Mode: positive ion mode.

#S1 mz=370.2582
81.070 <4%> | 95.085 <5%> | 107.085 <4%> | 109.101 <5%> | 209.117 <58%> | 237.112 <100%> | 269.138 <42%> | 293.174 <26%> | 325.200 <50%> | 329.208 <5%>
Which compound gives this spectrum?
Best ion formula, uncertain: C20H36NO5+. tR 10.1 min.
Assigned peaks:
325.200 = C18H29O5+
293.174 = C17H25O4+
269.138 = C14H21O5+
209.117 = C12H17O3+
109.101 = C8H13+
107.085 = C8H11+
95.085 = C7H11+
81.070 = C6H9+

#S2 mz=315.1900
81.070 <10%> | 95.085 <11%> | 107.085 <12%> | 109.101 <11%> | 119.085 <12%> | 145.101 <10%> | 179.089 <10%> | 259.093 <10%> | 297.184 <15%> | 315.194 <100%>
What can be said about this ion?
By mass alone: 119.085 C9H11+, 109.101 C8H13+, 107.085 C8H11+, 95.085 C7H11+, 81.070 C6H9+. tR 10.0 min.

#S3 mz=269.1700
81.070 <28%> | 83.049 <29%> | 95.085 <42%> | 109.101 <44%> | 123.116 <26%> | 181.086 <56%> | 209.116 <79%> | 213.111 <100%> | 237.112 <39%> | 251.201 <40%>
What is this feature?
By mass alone: 109.101 C8H13+, 95.085 C7H11+, 83.049 C5H7O+, 81.070 C6H9+. tR 10.1 min.

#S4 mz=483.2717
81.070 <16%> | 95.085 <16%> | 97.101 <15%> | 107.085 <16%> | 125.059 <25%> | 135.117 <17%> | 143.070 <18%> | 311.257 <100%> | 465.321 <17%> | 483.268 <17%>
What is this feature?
C22H44O9P+; most likely C22H43O9P as [M+H]+. No structure assigned. tR 10.2 min.
Assigned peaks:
483.268 = precursor
311.257 = C19H35O3+
143.070 = C7H11O3+
135.117 = C10H15+
125.059 = C7H9O2+
107.085 = C8H11+
97.101 = C7H13+
95.085 = C7H11+
81.070 = C6H9+

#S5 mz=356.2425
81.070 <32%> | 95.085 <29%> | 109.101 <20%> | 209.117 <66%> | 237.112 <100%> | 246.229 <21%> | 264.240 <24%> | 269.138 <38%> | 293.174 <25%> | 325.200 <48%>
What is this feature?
Best ion formula, uncertain: C19H34NO5+. tR 10.1 min.
Assigned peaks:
325.200 = C18H29O5+
293.174 = C17H25O4+
269.138 = C14H21O5+
209.117 = C12H17O3+
109.101 = C8H13+
95.085 = C7H11+
81.070 = C6H9+

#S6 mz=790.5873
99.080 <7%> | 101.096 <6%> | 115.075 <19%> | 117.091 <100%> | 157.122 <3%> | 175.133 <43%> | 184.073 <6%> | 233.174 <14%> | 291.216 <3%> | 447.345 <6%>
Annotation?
Likely CC(O)COC(C)COC(C)COC(C)COC(C)COC(C)COC(C)COC(C)COC(C)COC(C)COC(C)COC(C)COC(C)CO (C39H80O14, [M+NH4]+). Likely class: Organooxygen compounds. tR 10.1 min.
Assigned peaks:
233.174 = C12H25O4+
175.133 = C9H19O3+
117.091 = C6H13O2+
115.075 = C6H11O2+
101.096 = C6H13O+
99.080 = C6H11O+
Chance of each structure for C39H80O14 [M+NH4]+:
0.76 CC(O)COC(C)COC(C)COC(C)COC(C)COC(C)COC(C)COC(C)COC(C)COC(C)COC(C)COC(C)COC(C)CO
0.24 other

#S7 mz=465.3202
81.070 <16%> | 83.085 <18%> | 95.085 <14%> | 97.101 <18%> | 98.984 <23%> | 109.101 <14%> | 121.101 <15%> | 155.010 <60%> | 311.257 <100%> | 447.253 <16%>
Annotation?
Best ion formula, uncertain: C27H45O6+. A better scan would help confirm this. tR 10.2 min.
Assigned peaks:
311.257 = C19H35O3+
109.101 = C8H13+
97.101 = C7H13+
95.085 = C7H11+
83.085 = C6H11+
81.070 = C6H9+

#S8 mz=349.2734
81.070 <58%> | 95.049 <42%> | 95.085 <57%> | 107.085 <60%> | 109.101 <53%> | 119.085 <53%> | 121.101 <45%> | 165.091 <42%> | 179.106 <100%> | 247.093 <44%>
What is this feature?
C22H37O3+; most likely C22H36O3 as [M+H]+. No structure assigned. tR 10.1 min.
Assigned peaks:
179.106 = C11H15O2+
165.091 = C10H13O2+
119.085 = C9H11+
109.101 = C8H13+
107.085 = C8H11+
95.085 = C7H11+
95.049 = C6H7O+
81.070 = C6H9+

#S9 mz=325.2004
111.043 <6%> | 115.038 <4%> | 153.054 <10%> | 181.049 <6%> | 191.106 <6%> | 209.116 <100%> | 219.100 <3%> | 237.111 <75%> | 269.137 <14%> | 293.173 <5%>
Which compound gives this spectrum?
C18H29O5+; most likely C18H28O5 as [M+H]+. No structure assigned. tR 10.1 min.
Assigned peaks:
237.111 = C13H17O4+
209.116 = C12H17O3+
191.106 = C12H15O2+
181.049 = C9H9O4+
153.054 = C8H9O3+
111.043 = C6H7O2+

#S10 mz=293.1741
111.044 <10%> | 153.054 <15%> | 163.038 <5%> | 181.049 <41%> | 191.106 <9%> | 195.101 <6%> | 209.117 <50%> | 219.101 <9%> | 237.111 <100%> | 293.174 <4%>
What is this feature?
C17H25O4+; most likely C17H24O4 as [M+H]+. No structure assigned. tR 10.0 min.
Assigned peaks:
293.174 = precursor
237.111 = C13H17O4+
219.101 = C13H15O3+
209.117 = C12H17O3+
195.101 = C11H15O3+
191.106 = C12H15O2+
181.049 = C9H9O4+
163.038 = C9H7O3+
153.054 = C8H9O3+
111.044 = C6H7O2+

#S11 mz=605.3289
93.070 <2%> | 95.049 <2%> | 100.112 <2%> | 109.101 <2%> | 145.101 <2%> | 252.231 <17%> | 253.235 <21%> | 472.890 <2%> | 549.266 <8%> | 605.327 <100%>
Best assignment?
Best ion formula, uncertain: C31H50NaO10+. This ion alone may not settle the call. tR 10.2 min.

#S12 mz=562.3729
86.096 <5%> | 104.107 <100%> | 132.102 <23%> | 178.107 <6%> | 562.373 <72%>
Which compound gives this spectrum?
Tentatively LDGCC 22:6, CCC=CCC=CCC=CCC=CCC=CCC=CCCC(=O)OCC(O)COC(OCC[N+](C)(C)C)C(=O)[O-] or a related isomer (C32H51NO7, [M+H]+). tR 10.1 min.
Assigned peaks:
562.373 = precursor
178.107 = C7H16NO4+
132.102 = C6H14NO2+
104.107 = C5H14NO+
86.096 = C5H12N+
Chance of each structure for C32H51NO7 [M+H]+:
0.66 LDGCC 22:6, CCC=CCC=CCC=CCC=CCC=CCC=CCCC(=O)OCC(O)COC(OCC[N+](C)(C)C)C(=O)[O-]
0.03 CCC=CCC=CCC=CCC=CCC=CCC=CCCC(=O)OC(CO)COC(OCC[N+](C)(C)C)C(=O)[O-] (in silico)
0.31 other

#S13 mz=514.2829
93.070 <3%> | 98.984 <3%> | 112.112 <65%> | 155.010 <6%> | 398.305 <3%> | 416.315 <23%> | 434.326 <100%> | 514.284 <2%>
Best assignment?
Mass differences fit SO3 to 434.326. By mass alone: 112.112 C7H14N+. Tentative formulas, best first: C26H46NO5P2+, score 0.11. tR 10.0 min.

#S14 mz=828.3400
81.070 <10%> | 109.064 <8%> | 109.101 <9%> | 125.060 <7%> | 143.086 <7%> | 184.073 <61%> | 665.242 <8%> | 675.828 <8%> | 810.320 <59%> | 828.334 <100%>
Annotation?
By mass alone: 143.086 C11H11+, 125.060 C7H9O2+, 109.101 C8H13+, 109.064 C7H9O+, 81.070 C6H9+. tR 10.0 min.

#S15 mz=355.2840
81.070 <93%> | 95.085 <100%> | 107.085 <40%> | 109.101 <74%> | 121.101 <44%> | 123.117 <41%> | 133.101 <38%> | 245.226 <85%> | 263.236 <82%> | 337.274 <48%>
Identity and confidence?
C21H39O4+; most likely C21H38O4 as [M+H]+. No structure assigned. tR 10.1 min.
Assigned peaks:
337.274 = C21H37O3+
263.236 = C18H31O+
245.226 = C18H29+
123.117 = C9H15+
109.101 = C8H13+
107.085 = C8H11+
95.085 = C7H11+
81.070 = C6H9+
